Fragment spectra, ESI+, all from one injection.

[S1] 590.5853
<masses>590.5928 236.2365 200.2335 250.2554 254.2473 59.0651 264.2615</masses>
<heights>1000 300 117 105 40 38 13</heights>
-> The ion is C39H76NO2+. This scan alone may not settle the call. Eluted at 495 s.

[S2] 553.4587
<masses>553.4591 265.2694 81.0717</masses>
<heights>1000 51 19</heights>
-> The ion is C35H62NaO3+. Another ion of the same compound would help confirm this. Eluted at 492 s.

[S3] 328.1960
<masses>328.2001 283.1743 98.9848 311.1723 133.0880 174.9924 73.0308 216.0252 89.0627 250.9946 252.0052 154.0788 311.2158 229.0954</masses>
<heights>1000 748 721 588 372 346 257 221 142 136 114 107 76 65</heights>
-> Losses from the precursor: NH3 to 311.1723. Best ion formula, uncertain: C13H30NO8+. The call may need more than this one scan. Eluted at 489 s.

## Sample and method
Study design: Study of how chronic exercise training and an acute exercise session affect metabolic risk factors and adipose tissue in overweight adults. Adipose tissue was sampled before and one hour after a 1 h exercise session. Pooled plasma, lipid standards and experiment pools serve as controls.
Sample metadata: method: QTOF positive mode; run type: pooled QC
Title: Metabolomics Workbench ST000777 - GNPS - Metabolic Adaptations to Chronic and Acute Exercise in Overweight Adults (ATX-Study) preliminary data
